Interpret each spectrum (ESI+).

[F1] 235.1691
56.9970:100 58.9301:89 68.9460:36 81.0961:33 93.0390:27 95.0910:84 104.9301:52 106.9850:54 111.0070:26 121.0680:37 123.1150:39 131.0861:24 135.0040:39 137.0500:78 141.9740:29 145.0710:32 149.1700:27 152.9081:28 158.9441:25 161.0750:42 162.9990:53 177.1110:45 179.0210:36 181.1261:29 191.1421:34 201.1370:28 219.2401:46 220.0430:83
Tentative composition C15H23O2+. Much of the strong signal is not assigned to this ion. Eluted at 0.8 min.

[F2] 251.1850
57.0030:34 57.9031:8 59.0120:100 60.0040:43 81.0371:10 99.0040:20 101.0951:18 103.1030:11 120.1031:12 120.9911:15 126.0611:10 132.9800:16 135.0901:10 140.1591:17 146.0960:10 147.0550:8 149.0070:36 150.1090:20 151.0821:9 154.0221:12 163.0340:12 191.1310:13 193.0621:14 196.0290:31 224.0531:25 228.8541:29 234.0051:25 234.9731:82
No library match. Formula: undetermined. Eluted at 0.8 min.

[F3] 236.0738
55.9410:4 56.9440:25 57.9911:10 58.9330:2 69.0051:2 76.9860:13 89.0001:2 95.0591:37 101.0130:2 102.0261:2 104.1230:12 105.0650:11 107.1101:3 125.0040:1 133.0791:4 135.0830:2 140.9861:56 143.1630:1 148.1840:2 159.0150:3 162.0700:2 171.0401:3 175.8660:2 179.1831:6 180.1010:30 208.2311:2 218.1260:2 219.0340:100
Tentative composition C12H14NO2S+. Eluted at 0.8 min.

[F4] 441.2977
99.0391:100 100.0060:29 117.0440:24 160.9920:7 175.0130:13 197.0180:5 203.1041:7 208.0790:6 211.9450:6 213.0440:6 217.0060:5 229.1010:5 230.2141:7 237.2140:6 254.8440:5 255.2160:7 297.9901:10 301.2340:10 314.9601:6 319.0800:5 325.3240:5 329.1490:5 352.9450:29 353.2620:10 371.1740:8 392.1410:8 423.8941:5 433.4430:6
Tentative composition C26H42NaO4+. This scan alone may not settle the call. Much of the strong signal is not assigned to this ion. Eluted at 0.9 min.

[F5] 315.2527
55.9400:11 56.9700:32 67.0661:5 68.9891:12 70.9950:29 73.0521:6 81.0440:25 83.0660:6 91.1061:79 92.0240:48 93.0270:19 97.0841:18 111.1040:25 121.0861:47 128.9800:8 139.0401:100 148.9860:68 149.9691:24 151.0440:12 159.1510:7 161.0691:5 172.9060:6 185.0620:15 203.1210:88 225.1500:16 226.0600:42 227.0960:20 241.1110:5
Tentative composition C18H35O4+. This scan alone may not settle the call. Much of the strong signal is not assigned to this ion. Eluted at 0.9 min.

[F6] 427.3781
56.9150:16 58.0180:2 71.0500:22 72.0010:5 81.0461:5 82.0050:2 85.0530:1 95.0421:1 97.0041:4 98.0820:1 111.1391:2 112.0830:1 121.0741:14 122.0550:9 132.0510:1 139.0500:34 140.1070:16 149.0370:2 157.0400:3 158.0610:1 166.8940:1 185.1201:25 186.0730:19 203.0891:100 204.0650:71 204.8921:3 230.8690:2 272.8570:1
The ion is C26H51O4+. This scan alone may not settle the call. Much of the strong signal is not assigned to this ion. Eluted at 0.8 min.

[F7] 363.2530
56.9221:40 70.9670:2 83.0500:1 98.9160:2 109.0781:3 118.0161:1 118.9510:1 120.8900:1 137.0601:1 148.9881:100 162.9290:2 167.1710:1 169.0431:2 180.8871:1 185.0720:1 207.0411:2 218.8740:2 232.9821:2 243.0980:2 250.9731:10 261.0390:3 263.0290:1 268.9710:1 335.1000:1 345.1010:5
Tentative composition C22H35O4+. Much of the strong signal is not assigned to this ion. Eluted at 0.9 min.

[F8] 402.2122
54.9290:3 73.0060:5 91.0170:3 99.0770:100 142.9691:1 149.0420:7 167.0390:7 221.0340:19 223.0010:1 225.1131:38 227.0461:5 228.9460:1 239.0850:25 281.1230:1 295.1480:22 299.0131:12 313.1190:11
Likely siloxane background ion. This scan alone may not settle the call. Eluted at 0.9 min.

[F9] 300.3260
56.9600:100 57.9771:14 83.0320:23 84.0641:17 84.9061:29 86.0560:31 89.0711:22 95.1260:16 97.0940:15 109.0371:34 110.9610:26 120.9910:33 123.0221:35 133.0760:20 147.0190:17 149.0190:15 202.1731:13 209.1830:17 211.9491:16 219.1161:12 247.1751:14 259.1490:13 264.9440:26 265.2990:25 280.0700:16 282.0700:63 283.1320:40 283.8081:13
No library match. Formula: undetermined. Eluted at 0.9 min.

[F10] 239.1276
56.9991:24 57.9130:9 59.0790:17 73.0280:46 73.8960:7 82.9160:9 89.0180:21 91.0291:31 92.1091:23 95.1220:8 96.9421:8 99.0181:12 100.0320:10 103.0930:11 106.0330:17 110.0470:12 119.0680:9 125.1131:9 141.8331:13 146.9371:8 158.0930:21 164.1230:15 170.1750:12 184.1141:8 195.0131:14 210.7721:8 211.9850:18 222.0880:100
Tentative composition C13H19O4+. Much of the strong signal is not assigned to this ion. Eluted at 0.9 min.

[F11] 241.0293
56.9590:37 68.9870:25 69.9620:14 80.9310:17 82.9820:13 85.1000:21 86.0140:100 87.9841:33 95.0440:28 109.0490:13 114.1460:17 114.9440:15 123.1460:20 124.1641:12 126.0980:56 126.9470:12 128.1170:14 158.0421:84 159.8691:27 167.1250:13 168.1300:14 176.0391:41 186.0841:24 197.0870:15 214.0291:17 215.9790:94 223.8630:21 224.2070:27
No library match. Formula: undetermined. Eluted at 0.8 min.

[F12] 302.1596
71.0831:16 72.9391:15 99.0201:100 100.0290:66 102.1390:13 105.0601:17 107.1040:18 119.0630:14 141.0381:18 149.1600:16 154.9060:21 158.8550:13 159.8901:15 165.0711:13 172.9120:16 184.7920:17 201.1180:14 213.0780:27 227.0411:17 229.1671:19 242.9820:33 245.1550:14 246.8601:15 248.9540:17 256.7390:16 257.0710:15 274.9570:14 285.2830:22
The ion is C14H24NO6+. This scan alone may not settle the call. Much of the strong signal is not assigned to this ion. Eluted at 0.8 min.

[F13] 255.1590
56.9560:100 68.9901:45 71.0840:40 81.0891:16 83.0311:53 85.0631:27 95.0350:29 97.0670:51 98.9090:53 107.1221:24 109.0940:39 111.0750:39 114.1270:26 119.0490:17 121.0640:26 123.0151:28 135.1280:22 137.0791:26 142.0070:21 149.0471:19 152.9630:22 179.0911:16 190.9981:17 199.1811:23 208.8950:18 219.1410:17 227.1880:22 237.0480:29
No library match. Formula: undetermined. Eluted at 0.9 min.

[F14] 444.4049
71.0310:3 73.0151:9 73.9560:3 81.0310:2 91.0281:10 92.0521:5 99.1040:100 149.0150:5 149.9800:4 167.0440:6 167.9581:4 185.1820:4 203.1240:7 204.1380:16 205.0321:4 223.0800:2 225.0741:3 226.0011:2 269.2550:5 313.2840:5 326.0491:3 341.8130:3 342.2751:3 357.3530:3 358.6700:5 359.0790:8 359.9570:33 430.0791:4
Tentative composition C26H54NO4+. Likely class: Fatty Acyls. Eluted at 0.8 min.

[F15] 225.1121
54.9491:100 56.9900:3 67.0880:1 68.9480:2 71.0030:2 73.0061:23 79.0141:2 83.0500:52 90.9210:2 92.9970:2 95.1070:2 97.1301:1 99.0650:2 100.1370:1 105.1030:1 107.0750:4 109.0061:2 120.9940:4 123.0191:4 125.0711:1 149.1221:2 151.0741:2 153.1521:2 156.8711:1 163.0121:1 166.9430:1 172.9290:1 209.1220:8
The ion is C12H17O4+. This scan alone may not settle the call. Much of the strong signal is not assigned to this ion. Eluted at 0.9 min.

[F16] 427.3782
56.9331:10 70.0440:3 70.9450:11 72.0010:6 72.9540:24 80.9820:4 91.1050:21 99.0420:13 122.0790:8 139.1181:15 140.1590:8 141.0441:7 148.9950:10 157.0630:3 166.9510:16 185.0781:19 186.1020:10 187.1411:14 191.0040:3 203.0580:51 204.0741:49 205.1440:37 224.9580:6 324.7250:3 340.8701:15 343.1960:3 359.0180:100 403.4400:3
The ion is C26H51O4+. This scan alone may not settle the call. Much of the strong signal is not assigned to this ion. Eluted at 0.9 min.

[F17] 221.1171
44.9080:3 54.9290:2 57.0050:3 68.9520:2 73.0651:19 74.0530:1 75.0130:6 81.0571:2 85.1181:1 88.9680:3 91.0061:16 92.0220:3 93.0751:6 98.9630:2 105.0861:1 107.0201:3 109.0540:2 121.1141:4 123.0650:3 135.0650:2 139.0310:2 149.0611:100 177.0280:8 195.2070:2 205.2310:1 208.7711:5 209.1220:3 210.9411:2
Tentative composition C13H17O3+. Eluted at 0.8 min.

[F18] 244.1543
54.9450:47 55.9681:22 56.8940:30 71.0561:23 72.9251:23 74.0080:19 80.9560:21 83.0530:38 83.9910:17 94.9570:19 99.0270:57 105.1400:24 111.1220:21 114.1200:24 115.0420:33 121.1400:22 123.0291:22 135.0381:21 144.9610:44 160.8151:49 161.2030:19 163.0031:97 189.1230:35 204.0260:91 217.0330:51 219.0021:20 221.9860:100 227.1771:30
Tentative composition C12H22NO4+. Much of the strong signal is not assigned to this ion. Eluted at 0.8 min.

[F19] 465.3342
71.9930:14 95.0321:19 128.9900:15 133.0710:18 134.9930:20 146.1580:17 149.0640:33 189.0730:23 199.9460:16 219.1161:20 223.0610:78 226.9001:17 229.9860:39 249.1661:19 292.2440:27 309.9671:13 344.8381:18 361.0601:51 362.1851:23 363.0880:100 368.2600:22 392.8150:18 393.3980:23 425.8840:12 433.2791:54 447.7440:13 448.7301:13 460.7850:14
Tentative composition C26H50KO4+. This ion alone may not settle the call. Much of the strong signal is not assigned to this ion. Eluted at 0.8 min.

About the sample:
Sample origin: Homo sapiens
Acquired on: Orbitrap Eclipse
This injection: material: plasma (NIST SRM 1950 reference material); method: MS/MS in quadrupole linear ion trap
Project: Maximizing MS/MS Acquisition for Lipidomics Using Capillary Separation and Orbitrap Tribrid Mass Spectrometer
